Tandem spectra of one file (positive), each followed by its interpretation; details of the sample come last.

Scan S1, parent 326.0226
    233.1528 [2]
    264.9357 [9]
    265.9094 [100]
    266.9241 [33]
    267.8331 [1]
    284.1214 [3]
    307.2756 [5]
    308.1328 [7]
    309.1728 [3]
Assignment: Reads as inorganic or metal-containing ion. This scan alone may not settle the call. tR 83.4 min.

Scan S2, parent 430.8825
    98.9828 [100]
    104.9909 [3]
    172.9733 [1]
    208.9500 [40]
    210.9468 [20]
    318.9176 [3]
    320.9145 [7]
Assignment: Reads as inorganic or metal-containing ion. tR 83.9 min.

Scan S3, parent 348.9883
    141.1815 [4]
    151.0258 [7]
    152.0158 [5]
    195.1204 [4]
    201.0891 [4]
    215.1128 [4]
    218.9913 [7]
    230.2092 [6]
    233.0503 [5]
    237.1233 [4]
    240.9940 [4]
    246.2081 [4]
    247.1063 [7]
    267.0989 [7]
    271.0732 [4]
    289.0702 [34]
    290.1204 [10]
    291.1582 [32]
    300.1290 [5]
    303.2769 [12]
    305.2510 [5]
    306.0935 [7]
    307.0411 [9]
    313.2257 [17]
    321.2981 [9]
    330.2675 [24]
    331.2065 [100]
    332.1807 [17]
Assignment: Reads as inorganic or metal-containing ion. This scan alone may not settle the call. tR 84.1 min.

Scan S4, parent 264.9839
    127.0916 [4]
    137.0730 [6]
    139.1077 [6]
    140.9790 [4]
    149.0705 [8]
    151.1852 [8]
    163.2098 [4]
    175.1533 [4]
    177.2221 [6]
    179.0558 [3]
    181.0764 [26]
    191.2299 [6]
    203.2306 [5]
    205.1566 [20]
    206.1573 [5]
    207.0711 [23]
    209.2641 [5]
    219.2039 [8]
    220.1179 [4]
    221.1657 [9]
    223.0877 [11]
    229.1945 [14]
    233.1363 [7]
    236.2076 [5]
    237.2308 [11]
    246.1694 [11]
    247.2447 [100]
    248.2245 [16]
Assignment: Reads as inorganic or metal-containing ion. This scan alone may not settle the call. tR 84.3 min.

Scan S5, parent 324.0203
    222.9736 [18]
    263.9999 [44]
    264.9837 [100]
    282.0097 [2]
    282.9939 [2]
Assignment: Reads as inorganic or metal-containing ion. This scan alone may not settle the call. tR 84.3 min.

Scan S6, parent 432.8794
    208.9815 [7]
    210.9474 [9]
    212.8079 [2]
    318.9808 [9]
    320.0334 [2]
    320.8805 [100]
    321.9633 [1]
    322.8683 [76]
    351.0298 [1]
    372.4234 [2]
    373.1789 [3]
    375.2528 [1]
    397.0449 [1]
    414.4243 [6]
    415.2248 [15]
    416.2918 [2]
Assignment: Reads as inorganic or metal-containing ion. This scan alone may not settle the call. tR 84.4 min.

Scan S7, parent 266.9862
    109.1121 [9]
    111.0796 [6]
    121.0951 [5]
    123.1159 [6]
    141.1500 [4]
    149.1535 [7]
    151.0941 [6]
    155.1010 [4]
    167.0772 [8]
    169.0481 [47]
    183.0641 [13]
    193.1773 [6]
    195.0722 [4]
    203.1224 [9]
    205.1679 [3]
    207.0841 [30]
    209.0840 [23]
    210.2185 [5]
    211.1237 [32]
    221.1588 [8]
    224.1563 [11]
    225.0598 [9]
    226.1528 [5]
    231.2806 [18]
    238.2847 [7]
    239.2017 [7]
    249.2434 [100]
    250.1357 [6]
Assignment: Reads as inorganic or metal-containing ion. This scan alone may not settle the call. tR 84.5 min.

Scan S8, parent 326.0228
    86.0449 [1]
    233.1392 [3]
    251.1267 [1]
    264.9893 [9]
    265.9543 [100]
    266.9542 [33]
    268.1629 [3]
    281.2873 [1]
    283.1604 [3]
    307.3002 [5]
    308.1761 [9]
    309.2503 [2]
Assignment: Reads as inorganic or metal-containing ion. This scan alone may not settle the call. tR 84.5 min.

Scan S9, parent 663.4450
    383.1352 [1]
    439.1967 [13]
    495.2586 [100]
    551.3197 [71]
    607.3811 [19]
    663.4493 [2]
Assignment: Mass differences fit C4H8 to 607.3811. Ranked ion formulas (unconfirmed): C38H63O9+ (score 0.26, explains 100%). tR 84.8 min.

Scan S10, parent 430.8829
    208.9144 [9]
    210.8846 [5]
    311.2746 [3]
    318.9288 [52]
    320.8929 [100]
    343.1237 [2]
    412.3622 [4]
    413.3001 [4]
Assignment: Reads as inorganic or metal-containing ion. This scan alone may not settle the call. tR 84.9 min.

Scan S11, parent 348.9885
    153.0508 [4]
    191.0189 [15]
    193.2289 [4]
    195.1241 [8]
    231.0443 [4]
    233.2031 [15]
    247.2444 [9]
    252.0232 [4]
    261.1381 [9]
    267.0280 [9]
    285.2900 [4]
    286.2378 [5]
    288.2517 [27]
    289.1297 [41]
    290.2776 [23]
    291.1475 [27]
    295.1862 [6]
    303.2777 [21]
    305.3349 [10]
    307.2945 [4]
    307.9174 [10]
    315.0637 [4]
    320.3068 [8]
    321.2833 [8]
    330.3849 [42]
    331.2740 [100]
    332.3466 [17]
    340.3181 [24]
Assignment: Reads as inorganic or metal-containing ion. This scan alone may not settle the call. tR 85.1 min.

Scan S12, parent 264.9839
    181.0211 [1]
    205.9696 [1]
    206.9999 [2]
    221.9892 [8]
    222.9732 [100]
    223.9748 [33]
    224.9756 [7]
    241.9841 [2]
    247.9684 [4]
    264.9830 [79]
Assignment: Reads as inorganic or metal-containing ion. tR 85.3 min.

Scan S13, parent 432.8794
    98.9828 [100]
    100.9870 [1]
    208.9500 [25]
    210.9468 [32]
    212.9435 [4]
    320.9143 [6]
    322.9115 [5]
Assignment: Reads as inorganic or metal-containing ion. tR 85.4 min.

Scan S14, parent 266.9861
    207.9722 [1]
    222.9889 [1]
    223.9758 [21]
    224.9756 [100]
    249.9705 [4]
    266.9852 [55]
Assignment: Reads as inorganic or metal-containing ion. tR 85.5 min.

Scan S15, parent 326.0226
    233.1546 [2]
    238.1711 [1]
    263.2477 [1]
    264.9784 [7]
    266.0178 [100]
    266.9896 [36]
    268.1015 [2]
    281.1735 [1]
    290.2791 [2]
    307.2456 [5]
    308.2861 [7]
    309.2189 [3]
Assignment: Reads as inorganic or metal-containing ion. This scan alone may not settle the call. tR 85.5 min.

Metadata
Organism: Homo sapiens
Mass spectrometer: LTQ Orbitrap Velos
Study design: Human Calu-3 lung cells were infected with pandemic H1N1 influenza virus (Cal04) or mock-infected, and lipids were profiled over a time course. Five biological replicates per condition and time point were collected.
Sample: time: 24 h; strain: Calu-3; material: cultured lung cells, lipid extract; method: lipidomics LC-MS/MS, positive mode, C18 column, LTQ Orbitrap Velos; treatment: pandemic H1N1 influenza virus (Cal04); extract: MPLEx chloroform/methanol, organic phase (lipids)
Data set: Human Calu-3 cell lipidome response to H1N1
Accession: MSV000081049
